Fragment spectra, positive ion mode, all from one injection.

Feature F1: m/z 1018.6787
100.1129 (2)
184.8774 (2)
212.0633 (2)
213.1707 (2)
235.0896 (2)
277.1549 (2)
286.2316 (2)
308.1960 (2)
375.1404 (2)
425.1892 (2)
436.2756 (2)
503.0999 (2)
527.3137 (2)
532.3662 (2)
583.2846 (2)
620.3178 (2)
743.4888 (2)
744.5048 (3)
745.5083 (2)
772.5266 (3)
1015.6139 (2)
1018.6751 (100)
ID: Ion formula probably C53H92N7O12+. It comes off at 7.5 min.
Peak assignments: 100.1129 C6H14N+; 213.1707 C10H21N4O+; 277.1549 C15H21N2O3+; 583.2846 C28H43N2O11+; 772.5266 C42H70N5O8+; 1018.6751 C53H92N7O12+ precursor

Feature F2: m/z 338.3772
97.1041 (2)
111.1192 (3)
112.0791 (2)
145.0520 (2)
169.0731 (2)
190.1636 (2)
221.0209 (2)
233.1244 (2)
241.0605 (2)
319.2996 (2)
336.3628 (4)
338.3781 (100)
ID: Ion formula probably C23H48N+. It comes off at 7.5 min.

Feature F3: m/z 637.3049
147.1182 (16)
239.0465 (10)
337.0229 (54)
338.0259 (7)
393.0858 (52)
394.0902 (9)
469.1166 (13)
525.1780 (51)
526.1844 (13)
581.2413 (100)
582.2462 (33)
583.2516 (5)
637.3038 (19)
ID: Ion formula probably C33H51O8P2+. It comes off at 7.6 min.
Peak assignments: 239.0465 C11H12O4P+; 337.0229 C11H15O8P2+; 393.0858 C15H23O8P2+; 469.1166 C21H27O8P2+; 581.2413 C29H43O8P2+ (C4H8 lost); 637.3038 C33H51O8P2+ precursor
Candidates for C33H50O8P2 [M+H]+, with the chance of each: CC(C)(C)c1ccc(OP2(=O)OCC3(CO2)COP(=O)(Oc2ccc(C(C)(C)C)cc2C(C)(C)C)OC3)c(C(C)(C)C)c1 (47%); other (53%)

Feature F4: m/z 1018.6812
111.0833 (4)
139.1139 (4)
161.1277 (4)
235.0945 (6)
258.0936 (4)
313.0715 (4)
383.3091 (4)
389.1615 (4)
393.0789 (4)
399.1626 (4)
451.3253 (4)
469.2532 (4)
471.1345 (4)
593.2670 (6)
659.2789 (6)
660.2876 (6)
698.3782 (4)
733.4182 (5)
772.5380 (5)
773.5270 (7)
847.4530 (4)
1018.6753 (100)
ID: [M+H-H2O]+ of C53H93N7O13; probably Surfactin C, CC(C)CCCCCCCCCC1CC(O)=NC(CCC(=O)O)C(O)=NC(CC(C)C)C(O)=NC(CC(C)C)C(O)=NC(C(C)C)C(O)=NC(CC(=O)O)C(O)=NC(CC(C)C)C(O)=NC(CC(C)C)C(=O)O1 or a near isomer. A better scan would help confirm this. It comes off at 7.6 min.
Peak assignments: 235.0945 C9H11N6O2+; 660.2876 C33H44N2O12+•; 773.5270 C39H73N4O11+; 1018.6753 C53H92N7O12+ precursor
Candidates for C53H93N7O13 [M+H-H2O]+, with the chance of each: Surfactin C, CC(C)CCCCCCCCCC1CC(O)=NC(CCC(=O)O)C(O)=NC(CC(C)C)C(O)=NC(CC(C)C)C(O)=NC(C(C)C)C(O)=NC(CC(=O)O)C(O)=NC(CC(C)C)C(O)=NC(CC(C)C)C(=O)O1 (34%); other (66%)

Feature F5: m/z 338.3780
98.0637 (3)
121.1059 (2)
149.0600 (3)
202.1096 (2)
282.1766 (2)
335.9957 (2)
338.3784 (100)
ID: Ion formula probably C23H48N+. A better scan would help confirm this. It comes off at 7.6 min.

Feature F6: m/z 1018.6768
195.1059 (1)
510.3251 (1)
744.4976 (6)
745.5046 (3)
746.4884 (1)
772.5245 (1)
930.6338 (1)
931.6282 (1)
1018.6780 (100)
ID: [M+H-H2O]+ of C53H93N7O13; a weak lead is Surfactin C, CC(C)CCCCCCCCCC1CC(O)=NC(CCC(=O)O)C(O)=NC(CC(C)C)C(O)=NC(CC(C)C)C(O)=NC(C(C)C)C(O)=NC(CC(=O)O)C(O)=NC(CC(C)C)C(O)=NC(CC(C)C)C(=O)O1 or something close to it. It comes off at 7.6 min.
Peak assignments: 744.4976 C38H70N3O11+; 930.6338 C49H84N7O10+ (C4H8O2 lost); 1018.6780 C53H92N7O12+ precursor
Candidates for C53H93N7O13 [M+H-H2O]+, with the chance of each: Surfactin C, CC(C)CCCCCCCCCC1CC(O)=NC(CCC(=O)O)C(O)=NC(CC(C)C)C(O)=NC(CC(C)C)C(O)=NC(C(C)C)C(O)=NC(CC(=O)O)C(O)=NC(CC(C)C)C(O)=NC(CC(C)C)C(=O)O1 (15%); other (85%)

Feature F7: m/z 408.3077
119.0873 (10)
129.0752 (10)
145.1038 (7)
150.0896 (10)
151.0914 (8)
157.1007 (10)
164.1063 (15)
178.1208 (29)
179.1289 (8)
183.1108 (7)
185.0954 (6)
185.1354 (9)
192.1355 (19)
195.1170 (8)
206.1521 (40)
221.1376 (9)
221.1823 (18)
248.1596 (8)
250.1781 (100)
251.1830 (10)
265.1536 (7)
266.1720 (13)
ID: Ion formula probably C22H43NNaO4+. It comes off at 7.7 min.
Peak assignments: 150.0896 C7H13NNaO+; 157.1007 C12H13+; 164.1063 C10H14NO+; 178.1208 C9H17NNaO+; 179.1289 C8H19O4+; 192.1355 C10H19NNaO+; 206.1521 C11H21NNaO+; 250.1781 C13H25NNaO2+; 266.1720 C13H25NNaO3+

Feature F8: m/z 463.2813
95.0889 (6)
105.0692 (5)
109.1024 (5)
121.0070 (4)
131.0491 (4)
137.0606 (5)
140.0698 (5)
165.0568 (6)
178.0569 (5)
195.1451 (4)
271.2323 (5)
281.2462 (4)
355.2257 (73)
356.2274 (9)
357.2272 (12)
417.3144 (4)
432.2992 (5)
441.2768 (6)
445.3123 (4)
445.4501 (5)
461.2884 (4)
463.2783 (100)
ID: Small ions: 137.0606 C8H9O2+, 105.0692 C8H9+. It comes off at 7.8 min.

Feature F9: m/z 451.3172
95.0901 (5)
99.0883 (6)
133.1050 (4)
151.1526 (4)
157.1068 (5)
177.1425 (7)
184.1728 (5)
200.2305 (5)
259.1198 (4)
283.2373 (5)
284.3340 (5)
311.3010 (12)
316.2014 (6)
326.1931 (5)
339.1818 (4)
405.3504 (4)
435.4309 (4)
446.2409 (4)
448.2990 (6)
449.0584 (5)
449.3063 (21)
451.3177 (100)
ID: Composition C28H44NaO3+; not identified further. Another ion of the same compound would help confirm this. It comes off at 7.8 min.

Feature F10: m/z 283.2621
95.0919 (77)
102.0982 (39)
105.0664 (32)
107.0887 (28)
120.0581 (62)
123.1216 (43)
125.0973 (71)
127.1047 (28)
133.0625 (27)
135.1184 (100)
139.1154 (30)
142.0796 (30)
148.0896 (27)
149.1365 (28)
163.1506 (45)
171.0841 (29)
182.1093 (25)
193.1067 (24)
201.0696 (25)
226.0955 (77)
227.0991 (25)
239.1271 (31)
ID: Ion formula probably C18H35O2+. A better scan would help confirm this. Much of the strong signal is not assigned to this ion. It comes off at 7.8 min.

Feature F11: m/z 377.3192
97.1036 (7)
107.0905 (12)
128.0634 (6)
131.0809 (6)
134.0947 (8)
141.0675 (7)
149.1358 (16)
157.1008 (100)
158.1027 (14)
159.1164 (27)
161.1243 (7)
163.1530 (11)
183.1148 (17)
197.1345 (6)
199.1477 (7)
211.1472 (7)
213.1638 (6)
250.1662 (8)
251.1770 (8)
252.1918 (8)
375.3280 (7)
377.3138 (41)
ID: Ion formula probably C28H41+. It comes off at 7.9 min.
Peak assignments: 157.1008 C12H13+; 159.1164 C12H15+; 199.1477 C15H19+; 213.1638 C16H21+

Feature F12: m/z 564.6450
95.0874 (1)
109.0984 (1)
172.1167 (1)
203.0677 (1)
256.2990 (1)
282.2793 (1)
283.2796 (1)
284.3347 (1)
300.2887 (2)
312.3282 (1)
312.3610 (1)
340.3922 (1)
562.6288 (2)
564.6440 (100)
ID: Composition C39H82N+; not identified further. A better scan would help confirm this. It comes off at 7.9 min.

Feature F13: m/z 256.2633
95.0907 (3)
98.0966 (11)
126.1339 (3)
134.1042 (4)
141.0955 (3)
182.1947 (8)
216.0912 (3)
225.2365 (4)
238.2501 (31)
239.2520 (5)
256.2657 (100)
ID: Ion formula probably C16H34NO+. It comes off at 7.9 min.

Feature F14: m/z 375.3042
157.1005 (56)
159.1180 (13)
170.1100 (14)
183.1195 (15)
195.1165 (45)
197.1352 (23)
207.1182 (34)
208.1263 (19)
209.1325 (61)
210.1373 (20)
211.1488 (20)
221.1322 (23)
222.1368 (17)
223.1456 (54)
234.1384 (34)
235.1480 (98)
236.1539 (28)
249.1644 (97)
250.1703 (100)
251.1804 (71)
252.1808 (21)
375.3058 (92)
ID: Ion formula probably C28H39+. A better scan would help confirm this. It comes off at 7.9 min.
Peak assignments: 157.1005 C12H13+; 159.1180 C12H15+; 170.1100 C13H14+•; 195.1165 C15H15+; 207.1182 C16H15+; 209.1325 C16H17+; 211.1488 C16H19+; 221.1322 C17H17+; 235.1480 C18H19+; 249.1644 C19H21+; 251.1804 C19H23+; 375.3058 C28H39+ precursor

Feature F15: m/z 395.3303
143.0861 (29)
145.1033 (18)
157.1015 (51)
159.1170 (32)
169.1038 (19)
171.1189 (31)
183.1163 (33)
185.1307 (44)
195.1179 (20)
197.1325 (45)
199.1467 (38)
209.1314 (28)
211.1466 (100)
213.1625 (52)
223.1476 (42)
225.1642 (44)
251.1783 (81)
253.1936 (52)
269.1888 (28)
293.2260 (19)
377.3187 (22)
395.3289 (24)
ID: Ion formula probably C28H43O+. Another ion of the same compound would help confirm this. It comes off at 8.1 min.

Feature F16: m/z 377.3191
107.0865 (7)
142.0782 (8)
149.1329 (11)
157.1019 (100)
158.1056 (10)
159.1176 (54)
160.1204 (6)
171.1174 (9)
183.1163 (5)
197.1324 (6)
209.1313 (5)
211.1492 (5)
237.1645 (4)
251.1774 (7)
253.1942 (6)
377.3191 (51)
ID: Ion formula probably C28H41+. It comes off at 8.1 min.
Peak assignments: 107.0865 C8H11+; 149.1329 C11H17+; 157.1019 C12H13+; 159.1176 C12H15+; 171.1174 C13H15+; 183.1163 C14H15+; 197.1324 C15H17+; 211.1492 C16H19+; 237.1645 C18H21+; 253.1942 C19H25+; 377.3191 C28H41+ precursor

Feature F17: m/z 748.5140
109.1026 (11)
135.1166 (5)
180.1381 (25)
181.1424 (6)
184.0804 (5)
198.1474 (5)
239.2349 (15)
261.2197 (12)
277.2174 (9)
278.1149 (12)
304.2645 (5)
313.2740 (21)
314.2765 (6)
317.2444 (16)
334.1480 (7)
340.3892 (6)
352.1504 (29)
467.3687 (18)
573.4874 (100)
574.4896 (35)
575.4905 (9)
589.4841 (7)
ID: Ion formula probably C39H75NO10P+. It comes off at 8.2 min.
Peak assignments: 135.1166 C10H15+; 180.1381 C11H18NO+; 277.2174 C18H29O2+; 278.1149 C11H21NO5P+; 304.2645 C20H34NO+; 313.2740 C19H37O3+; 352.1504 C18H24O7+•; 573.4874 C37H65O4+; 589.4841 C37H65O5+

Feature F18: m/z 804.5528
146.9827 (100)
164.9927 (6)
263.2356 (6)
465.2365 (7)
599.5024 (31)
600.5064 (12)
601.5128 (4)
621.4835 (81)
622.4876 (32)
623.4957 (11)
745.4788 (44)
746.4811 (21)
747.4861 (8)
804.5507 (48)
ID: A weak lead: PC 36:4, C44H80NO8P, [M+Na]+. It comes off at 8.2 min.
Peak assignments: 146.9827 C2H5NaO4P+; 164.9927 C2H7NaO5P+; 263.2356 C16H32NaO+; 745.4788 C41H71NaO8P+ (C3H9N lost); 804.5507 C44H80NNaO8P+ precursor

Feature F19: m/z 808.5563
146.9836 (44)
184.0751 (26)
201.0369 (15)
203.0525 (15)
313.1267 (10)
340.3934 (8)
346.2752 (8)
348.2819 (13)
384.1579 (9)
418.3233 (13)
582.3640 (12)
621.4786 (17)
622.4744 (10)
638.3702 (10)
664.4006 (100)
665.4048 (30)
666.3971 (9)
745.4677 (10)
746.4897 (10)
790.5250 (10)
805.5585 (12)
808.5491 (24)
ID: A weak lead: HexCer 37:3;O5, C43H79NO11, [M+Na]+. A better scan would help confirm this. It comes off at 8.3 min.
Peak assignments: 184.0751 C12H10NO+; 201.0369 C6H10NaO6+; 203.0525 C6H12NaO6+; 313.1267 C13H22NaO7+; 340.3934 C23H50N+; 346.2752 C22H36NO2+; 348.2819 C26H36+•; 664.4006 C34H59NNaO10+

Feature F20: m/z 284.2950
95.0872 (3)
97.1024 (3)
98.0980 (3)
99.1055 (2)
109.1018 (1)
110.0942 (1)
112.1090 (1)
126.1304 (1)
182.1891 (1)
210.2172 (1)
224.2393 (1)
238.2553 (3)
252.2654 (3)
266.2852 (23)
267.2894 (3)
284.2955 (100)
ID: Ion formula probably C18H38NO+. A better scan would help confirm this. It comes off at 8.5 min.
Peak assignments: 109.1018 C8H13+; 266.2852 C18H36N+ (H2O lost); 284.2955 C18H38NO+ precursor

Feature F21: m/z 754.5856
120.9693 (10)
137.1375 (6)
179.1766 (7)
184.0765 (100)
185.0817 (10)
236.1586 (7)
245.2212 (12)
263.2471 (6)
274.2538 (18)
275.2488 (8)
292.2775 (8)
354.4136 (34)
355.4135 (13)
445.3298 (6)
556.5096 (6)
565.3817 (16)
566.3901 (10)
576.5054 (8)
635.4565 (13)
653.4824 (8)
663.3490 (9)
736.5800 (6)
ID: A weak lead: SM 37:5;O2, C42H77N2O6P, [M+NH4]+. It comes off at 8.5 min.
Peak assignments: 120.9693 C2H2O4P+; 184.0765 C12H10NO+; 274.2538 C19H32N+; 556.5096 C37H66NO2+; 736.5800 C42H79N3O5P+ (H2O lost)

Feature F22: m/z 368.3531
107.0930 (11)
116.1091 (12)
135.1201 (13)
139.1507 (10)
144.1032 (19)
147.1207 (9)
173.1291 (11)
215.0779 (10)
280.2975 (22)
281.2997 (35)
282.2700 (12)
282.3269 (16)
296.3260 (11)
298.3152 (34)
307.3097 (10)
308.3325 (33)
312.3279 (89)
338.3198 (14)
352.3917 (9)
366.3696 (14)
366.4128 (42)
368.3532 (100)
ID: Ion formula probably C23H46NO2+. A better scan would help confirm this. It comes off at 8.7 min.

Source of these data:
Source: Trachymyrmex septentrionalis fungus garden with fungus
Acquired on: maXis
Material: fungus garden
Strain: JKS1884
Extract: dichloromethane-methanol 2:1
Method: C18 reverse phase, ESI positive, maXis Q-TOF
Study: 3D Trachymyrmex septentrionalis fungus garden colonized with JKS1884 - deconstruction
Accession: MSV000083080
